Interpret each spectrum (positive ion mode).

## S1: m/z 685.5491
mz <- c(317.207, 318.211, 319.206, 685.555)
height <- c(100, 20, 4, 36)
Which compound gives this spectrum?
C45H74NaO3+; most likely C45H74O3 as [M+Na]+. No structure assigned. Likely class: Steroids and steroid derivatives. This scan alone may not settle the call. RT 10.9 min.

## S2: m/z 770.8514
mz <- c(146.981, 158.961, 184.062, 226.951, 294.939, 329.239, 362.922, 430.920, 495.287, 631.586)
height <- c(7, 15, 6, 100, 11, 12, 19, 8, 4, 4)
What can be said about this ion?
Reads as salt cluster ion (C11H7O18F6Na10+). RT 11.0 min.

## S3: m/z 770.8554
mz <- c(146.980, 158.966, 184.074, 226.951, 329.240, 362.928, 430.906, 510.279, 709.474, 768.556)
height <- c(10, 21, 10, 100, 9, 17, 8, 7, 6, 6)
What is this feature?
Reads as salt cluster ion (C11H7O18F6Na10+). This scan alone may not settle the call. RT 11.0 min.

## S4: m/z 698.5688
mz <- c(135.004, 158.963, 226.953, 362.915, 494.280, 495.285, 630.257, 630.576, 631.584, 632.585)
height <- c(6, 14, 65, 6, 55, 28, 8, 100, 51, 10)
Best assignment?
Likely inorganic or metal-containing ion. RT 11.0 min.

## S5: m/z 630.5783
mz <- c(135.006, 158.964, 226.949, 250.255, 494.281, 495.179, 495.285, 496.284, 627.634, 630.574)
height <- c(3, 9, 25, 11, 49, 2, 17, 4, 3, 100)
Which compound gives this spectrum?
Tentative composition C39H77NNaO3+. This scan alone may not settle the call. Much of the strong signal is not assigned to this ion. RT 11.1 min.

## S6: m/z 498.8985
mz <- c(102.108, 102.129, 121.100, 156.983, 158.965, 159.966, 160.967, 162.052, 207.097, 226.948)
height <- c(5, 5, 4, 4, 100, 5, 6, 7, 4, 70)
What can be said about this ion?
Likely inorganic or metal-containing ion. RT 11.1 min.

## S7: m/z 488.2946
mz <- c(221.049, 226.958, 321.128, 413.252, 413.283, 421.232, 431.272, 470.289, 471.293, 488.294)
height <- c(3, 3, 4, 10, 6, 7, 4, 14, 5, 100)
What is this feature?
Tentatively glycocholic acid, CC(CCC(=O)NCC(=O)O)C1CCC2C3C(O)CC4CC(O)CCC4(C)C3CC(O)C12C or a related isomer (C26H43NO6, [M+Na]+). Likely class: Steroids and steroid derivatives. This scan alone may not settle the call. RT 11.2 min.
Structure candidates for C26H43NO6 [M+Na]+, most likely first: glycocholic acid, CC(CCC(=O)NCC(=O)O)C1CCC2C3C(O)CC4CC(O)CCC4(C)C3CC(O)C12C: 31%; CC(CCC(=O)NCC(=O)O)C1CCC2C3CC(O)C4CC(O)CCC4(C)C3CC(O)C12C: 9%; CC(CCC(=O)NCC(=O)O)C1CCC2C3(O)CCC4CC(O)CCC4(C)C3CC(O)C12C: 4%; other: 56%

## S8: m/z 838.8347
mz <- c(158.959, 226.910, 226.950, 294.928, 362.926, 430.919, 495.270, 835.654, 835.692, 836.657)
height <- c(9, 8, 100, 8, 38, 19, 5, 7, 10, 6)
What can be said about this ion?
Reads as salt cluster ion (C12H8O20F6Na11+). This scan alone may not settle the call. RT 11.2 min.

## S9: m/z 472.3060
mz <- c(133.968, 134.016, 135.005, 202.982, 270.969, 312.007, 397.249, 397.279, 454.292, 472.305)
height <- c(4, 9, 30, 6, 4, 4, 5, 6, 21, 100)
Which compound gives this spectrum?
Tentatively glycodeoxycholic acid, CC(CCC(=O)NCC(=O)O)C1CCC2C3CCC4CC(O)CCC4(C)C3CC(O)C12C or a related isomer (C26H43NO5, [M+Na]+). This scan alone may not settle the call. RT 11.3 min.
Structure candidates for C26H43NO5 [M+Na]+, most likely first: glycodeoxycholic acid, CC(CCC(=O)NCC(=O)O)C1CCC2C3CCC4CC(O)CCC4(C)C3CC(O)C12C: 6%; Glycohyodeoxycholic acid, CC(CCC(=O)NCC(=O)O)C1CCC2C3CC(O)C4CC(O)CCC4(C)C3CCC12C: 3%; CC(CCC(=O)NCC(=O)O)C1CCC2C3C(O)CC4CCCCC4(C)C3CC(O)C12C (in silico): 3%; other: 88%

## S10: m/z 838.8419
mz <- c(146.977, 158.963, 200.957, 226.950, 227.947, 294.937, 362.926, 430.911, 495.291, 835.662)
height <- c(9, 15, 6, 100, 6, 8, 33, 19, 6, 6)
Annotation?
Reads as salt cluster ion (C12H8O20F6Na11+). RT 11.3 min.

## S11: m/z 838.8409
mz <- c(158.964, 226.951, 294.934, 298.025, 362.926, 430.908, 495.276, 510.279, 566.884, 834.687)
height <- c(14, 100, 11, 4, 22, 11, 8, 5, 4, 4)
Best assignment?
Reads as salt cluster ion (C12H8O20F6Na11+). RT 11.3 min.

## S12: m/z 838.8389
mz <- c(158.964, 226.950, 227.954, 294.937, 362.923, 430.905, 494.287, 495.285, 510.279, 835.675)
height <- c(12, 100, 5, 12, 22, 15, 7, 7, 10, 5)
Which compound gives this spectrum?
Reads as salt cluster ion (C12H12O24Na13+). RT 11.3 min.

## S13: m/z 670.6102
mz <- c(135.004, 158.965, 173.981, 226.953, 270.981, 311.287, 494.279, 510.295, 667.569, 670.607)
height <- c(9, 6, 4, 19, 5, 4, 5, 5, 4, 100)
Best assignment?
Tentative composition C44H80NO3+. This scan alone may not settle the call. RT 11.3 min.

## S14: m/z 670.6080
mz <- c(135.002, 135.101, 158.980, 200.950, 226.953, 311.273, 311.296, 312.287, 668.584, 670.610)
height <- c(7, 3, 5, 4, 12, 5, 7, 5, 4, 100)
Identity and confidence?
Tentative composition C44H80NO3+. This scan alone may not settle the call. RT 11.4 min.

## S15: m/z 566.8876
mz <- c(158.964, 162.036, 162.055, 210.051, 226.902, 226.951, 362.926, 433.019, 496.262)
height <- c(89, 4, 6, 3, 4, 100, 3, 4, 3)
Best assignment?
Reads as salt cluster ion (C8O8F12Na5+). RT 11.4 min.

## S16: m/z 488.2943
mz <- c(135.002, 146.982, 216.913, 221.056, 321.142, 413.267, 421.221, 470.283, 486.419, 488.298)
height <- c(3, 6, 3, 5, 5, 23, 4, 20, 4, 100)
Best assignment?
Neutral losses: H2O to 470.283. Tentative composition C26H43NNaO6+. Likely class: Steroids and steroid derivatives. RT 11.7 min.

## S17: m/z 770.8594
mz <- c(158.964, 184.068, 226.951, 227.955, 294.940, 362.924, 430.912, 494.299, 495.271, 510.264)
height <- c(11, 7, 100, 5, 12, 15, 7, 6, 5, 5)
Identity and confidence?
Reads as salt cluster ion (C11H7O18F6Na10+). RT 11.7 min.

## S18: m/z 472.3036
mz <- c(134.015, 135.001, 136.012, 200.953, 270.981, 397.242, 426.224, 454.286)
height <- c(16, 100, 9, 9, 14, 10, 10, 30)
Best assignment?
Ion formula C26H43NNaO5+; adduct and structure open. This scan alone may not settle the call. RT 11.8 min.

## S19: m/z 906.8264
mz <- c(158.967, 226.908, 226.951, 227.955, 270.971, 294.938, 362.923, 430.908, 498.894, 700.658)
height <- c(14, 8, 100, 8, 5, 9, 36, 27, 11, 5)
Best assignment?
Reads as salt cluster ion (C13H13O26Na14+). RT 11.8 min.

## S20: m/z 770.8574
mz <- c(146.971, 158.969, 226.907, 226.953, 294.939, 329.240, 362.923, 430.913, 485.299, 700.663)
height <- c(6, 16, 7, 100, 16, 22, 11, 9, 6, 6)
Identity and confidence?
Reads as salt cluster ion (C11H7O18F6Na10+). RT 11.8 min.

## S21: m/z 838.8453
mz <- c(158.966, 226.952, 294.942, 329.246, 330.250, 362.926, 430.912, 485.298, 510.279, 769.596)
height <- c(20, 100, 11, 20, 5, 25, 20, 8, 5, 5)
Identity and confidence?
Reads as salt cluster ion (C12H8O20F6Na11+). RT 11.9 min.

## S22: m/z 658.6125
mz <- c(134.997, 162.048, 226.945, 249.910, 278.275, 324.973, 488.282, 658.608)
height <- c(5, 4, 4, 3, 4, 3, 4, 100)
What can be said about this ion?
Tentative composition C43H80NO3+. This scan alone may not settle the call. RT 12.0 min.

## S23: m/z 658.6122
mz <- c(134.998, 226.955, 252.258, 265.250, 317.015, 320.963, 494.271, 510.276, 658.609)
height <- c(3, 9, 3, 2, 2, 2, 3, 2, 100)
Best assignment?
Ion formula C41H81NNaO3+; adduct and structure open. Another ion of the same compound would help confirm this. RT 12.0 min.

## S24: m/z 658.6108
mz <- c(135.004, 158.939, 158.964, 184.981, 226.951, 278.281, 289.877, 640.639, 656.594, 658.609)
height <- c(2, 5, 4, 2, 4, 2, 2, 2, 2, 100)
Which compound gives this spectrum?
Ion formula C41H81NNaO3+; adduct and structure open. Another ion of the same compound would help confirm this. RT 12.0 min.

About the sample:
Source given for the study: animalia
MS platform: maXis
Preparation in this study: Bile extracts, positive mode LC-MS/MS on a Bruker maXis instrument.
Method: positive mode LC-MS/MS, maXis
Material: bile
Project: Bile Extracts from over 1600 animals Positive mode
Keywords: Bile Acids, Animals, Bile Salts
